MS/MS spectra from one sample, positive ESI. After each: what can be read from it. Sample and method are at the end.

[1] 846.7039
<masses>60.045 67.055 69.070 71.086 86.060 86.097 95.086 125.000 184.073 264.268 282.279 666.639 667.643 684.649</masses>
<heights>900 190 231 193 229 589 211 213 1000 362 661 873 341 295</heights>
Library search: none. No confident formula. Losses from the precursor: C6H12O6 to 666.639. Small ions: 95.086 C7H11+, 86.097 C5H12N+, 86.060 C4H8NO+, 71.086 C5H11+, 69.070 C5H9+, 67.055 C5H7+, 60.045 C2H6NO+. Retention 347 s.

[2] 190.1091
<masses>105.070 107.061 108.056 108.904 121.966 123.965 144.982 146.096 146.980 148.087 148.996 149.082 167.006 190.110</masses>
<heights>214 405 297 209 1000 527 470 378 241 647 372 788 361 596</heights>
<annotation>"" "C6H7N2+ loss of C3H5N3" "C5H6N3+ loss of C4H6N2" "" "" "" "" "" "" "C8H10N3+ loss of CH2N2" "" "C7H9N4+ loss of C2H3N" "" "C9H12N5+ precursor"</annotation>
Ion formula C9H12N5+; adduct and structure open. Estimated probability 0.92. Retention 321 s.

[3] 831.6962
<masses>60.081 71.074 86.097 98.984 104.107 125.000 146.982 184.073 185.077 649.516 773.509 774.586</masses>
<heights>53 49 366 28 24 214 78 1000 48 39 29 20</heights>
<annotation>"C3H10N+" "" "C5H12N+" "" "" "C2H6O4P+" "" "C5H15NO4P+" "" "" "" ""</annotation>
Ion formula probably C47H96N2O7P+. This ion alone may not settle the call. Estimated probability 0.89. Retention 340 s.

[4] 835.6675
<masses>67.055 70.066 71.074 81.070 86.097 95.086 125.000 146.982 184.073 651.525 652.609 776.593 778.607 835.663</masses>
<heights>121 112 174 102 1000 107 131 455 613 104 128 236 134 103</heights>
<annotation>"C5H7+" "C4H8N+" "" "C6H9+" "C5H12N+" "C7H11+" "" "C2H5NaO4P+" "" "" "" "C44H84NNaO6P+ loss of C3H9N" "C44H86NNaO6P+ loss of C3H7N" "C47H93N2NaO6P+ precursor"</annotation>
Likely formula C47H93N2O6P ([M+Na]+, ion C47H93N2NaO6P+). Likely class: Sphingolipids. Estimated probability 0.89. Retention 349 s.

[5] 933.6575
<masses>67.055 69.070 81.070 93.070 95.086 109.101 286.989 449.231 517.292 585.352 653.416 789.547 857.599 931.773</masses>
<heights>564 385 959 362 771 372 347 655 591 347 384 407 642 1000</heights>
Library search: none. No confident formula. Small ions: 109.101 C8H13+, 95.086 C7H11+, 93.070 C7H9+, 81.070 C6H9+, 69.070 C5H9+, 67.055 C5H7+. Retention 318 s.

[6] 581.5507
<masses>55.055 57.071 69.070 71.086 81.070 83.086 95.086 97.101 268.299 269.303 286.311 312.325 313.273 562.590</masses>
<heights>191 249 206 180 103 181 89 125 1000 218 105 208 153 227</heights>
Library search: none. No confident formula. Small ions: 97.101 C7H13+, 95.086 C7H11+, 83.086 C6H11+, 81.070 C6H9+, 71.086 C5H11+, 69.070 C5H9+, 57.071 C4H9+, 55.055 C4H7+. Retention 312 s.

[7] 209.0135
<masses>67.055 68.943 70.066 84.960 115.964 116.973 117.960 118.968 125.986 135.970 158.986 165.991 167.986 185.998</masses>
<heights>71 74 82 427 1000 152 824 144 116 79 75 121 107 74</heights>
Likely inorganic or metal-containing ion. Estimated probability 0.80. Retention 350 s.

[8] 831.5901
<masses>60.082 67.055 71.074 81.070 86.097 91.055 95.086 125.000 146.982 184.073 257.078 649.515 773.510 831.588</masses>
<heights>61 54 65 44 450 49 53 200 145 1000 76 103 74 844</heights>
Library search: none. No confident formula. Small ions: 95.086 C7H11+, 86.097 C5H12N+, 67.055 C5H7+, 60.082 C3H10N+. Retention 320 s.

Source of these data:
Organism: Mus musculus
Acquired on: Q Exactive Plus
Study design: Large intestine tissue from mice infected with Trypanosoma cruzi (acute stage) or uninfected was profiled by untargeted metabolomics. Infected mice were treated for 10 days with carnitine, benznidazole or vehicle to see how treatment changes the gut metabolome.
Time: 10 days of treatment
Material: large intestine tissue
Treatment: carnitine
Intestine segment position: C
Health: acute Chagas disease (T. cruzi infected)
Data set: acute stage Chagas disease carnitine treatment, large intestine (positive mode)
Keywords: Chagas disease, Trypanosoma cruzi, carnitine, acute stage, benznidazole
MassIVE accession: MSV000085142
